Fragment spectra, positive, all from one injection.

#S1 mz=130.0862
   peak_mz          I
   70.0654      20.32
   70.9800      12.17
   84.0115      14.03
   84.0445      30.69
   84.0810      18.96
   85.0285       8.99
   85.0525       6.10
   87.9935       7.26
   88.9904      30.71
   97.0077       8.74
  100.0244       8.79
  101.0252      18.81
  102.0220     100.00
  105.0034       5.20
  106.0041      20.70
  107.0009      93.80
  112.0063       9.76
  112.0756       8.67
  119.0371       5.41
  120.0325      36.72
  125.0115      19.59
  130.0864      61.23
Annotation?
C6H12NO2+; most likely C6H11NO2 as [M+H]+. No structure assigned. Some main peaks are unassigned, so the spectrum may be mixed. tR 0.2 min.

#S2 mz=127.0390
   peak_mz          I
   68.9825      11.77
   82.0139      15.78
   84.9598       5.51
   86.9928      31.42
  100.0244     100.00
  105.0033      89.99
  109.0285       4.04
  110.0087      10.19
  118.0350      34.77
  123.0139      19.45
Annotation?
Ion formula probably C6H7O3+. Some main peaks are unassigned, so the spectrum may be mixed. tR 0.3 min.

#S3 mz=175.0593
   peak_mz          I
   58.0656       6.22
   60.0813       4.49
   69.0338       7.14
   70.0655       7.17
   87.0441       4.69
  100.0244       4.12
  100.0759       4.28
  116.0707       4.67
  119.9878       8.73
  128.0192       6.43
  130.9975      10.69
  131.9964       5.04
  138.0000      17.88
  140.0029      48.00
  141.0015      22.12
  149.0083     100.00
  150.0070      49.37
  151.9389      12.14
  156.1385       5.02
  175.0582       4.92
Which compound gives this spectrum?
Ion formula probably C7H11O5+. This scan alone may not settle the call. Some main peaks are unassigned, so the spectrum may be mixed. tR 0.3 min.

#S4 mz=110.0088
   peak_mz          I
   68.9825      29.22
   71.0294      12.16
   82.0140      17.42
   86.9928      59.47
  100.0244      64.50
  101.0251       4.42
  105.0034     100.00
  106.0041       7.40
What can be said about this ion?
Likely magnesium adduct ion: MgC3H4NO2+. tR 0.3 min.

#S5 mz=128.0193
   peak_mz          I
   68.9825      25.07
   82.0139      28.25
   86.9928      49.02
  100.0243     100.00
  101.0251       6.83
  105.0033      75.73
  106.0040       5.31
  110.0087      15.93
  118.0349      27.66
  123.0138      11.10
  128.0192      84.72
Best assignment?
Likely magnesium adduct ion: MgC3H6NO3+. tR 0.3 min.

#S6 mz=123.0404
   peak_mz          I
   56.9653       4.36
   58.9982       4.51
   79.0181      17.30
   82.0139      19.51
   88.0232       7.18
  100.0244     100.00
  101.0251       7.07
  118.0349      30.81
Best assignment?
Likely magnesium adduct ion: MgC4H7N2O+. tR 0.3 min.

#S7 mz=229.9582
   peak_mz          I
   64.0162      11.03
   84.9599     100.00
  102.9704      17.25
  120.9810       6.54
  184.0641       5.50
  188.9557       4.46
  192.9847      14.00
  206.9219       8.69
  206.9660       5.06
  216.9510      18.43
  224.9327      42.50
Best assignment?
Reads as inorganic or metal-containing ion. tR 0.3 min.

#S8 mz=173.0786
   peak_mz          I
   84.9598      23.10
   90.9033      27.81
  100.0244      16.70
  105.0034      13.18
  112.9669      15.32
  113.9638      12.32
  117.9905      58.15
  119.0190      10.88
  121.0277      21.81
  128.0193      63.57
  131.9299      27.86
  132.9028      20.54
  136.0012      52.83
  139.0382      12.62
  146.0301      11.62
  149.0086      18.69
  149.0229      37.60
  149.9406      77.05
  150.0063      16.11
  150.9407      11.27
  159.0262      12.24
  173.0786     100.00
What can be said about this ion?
Ion formula probably C6H14NaO4+. This scan alone may not settle the call. Some main peaks are unassigned, so the spectrum may be mixed. tR 0.3 min.

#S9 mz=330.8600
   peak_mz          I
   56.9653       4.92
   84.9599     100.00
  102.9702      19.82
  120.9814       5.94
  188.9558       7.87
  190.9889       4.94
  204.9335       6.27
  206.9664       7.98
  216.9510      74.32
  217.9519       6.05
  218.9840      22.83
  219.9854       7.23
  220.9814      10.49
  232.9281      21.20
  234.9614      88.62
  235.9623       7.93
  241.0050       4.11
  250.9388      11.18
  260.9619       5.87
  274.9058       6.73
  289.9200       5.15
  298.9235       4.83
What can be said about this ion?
Reads as inorganic or metal-containing ion. tR 0.3 min.

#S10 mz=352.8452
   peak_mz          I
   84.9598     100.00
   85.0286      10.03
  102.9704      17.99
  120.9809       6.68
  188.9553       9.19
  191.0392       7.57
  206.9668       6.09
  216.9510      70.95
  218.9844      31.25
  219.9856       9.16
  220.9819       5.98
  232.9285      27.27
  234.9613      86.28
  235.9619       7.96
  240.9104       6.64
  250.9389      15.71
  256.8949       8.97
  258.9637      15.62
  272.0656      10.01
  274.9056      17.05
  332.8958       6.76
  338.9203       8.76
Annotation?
Reads as inorganic or metal-containing ion. tR 0.3 min.

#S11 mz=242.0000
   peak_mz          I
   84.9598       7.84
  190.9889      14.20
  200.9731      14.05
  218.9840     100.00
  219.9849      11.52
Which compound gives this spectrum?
Reads as inorganic or metal-containing ion. tR 0.3 min.

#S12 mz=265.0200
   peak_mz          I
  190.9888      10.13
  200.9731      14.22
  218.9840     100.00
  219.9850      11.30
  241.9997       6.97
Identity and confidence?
Reads as inorganic or metal-containing ion. tR 0.3 min.

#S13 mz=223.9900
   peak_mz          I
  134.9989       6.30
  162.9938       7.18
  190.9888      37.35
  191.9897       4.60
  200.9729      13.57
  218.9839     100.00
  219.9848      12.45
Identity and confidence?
Reads as metal adduct ion. tR 0.3 min.

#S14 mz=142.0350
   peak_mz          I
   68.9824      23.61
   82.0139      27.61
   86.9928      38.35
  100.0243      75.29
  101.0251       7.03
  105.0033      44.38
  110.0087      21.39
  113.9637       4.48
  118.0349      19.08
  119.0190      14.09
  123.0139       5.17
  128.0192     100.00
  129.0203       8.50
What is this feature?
Likely magnesium adduct ion: MgC4H8NO3+. tR 0.3 min.

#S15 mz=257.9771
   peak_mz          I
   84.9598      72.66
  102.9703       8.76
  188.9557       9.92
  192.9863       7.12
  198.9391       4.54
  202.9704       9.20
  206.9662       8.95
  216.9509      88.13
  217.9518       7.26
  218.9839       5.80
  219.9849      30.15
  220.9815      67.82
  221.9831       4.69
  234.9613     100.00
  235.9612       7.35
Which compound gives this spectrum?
Reads as inorganic or metal-containing ion. tR 0.3 min.

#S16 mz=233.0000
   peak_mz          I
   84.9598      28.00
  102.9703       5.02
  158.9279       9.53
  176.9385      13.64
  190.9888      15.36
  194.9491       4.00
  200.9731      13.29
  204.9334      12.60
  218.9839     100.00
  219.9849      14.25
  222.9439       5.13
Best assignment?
Reads as inorganic or metal-containing ion. tR 0.3 min.

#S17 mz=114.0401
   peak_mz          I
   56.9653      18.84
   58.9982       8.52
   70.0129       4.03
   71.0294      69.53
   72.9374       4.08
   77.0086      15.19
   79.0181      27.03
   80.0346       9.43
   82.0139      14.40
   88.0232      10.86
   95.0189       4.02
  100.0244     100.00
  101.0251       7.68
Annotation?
Losses from the precursor: CH4O to 82.0139. tR 0.3 min.

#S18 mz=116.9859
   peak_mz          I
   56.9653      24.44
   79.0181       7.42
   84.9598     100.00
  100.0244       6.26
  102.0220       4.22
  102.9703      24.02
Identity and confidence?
Reads as inorganic or metal-containing ion. tR 0.3 min.

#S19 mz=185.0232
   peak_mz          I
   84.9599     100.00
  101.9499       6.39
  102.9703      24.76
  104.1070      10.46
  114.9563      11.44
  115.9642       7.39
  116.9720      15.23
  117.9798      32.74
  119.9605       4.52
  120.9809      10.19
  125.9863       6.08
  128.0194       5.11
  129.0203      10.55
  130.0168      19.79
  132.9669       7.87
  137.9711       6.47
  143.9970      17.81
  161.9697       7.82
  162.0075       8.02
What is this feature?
Reads as inorganic or metal-containing ion. tR 0.3 min.

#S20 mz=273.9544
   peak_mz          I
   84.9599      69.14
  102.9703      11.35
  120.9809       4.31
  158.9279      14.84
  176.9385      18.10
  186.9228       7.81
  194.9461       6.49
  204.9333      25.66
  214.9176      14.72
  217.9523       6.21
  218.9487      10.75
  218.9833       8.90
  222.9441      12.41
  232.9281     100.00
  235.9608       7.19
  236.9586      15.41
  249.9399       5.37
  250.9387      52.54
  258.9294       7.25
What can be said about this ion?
Reads as inorganic or metal-containing ion. tR 0.3 min.

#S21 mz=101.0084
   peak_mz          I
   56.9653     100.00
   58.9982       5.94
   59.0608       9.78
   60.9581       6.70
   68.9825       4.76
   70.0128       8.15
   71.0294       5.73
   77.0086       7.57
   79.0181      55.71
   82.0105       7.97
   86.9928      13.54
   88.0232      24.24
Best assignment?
Unknown. tR 0.3 min.

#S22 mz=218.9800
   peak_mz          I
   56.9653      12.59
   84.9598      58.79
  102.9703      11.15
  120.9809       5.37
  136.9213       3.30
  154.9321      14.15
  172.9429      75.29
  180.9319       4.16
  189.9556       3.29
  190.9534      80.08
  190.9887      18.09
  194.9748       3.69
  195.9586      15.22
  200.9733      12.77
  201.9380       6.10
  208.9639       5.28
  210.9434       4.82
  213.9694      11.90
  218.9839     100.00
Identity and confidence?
Reads as inorganic or metal-containing ion. tR 0.3 min.

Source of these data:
Source given for the study: environmental samples
Acquired on: Q Exactive
Preparation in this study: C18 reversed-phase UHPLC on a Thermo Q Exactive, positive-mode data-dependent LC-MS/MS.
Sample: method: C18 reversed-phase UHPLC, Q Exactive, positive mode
Data set: EMP 500 Metabolomics
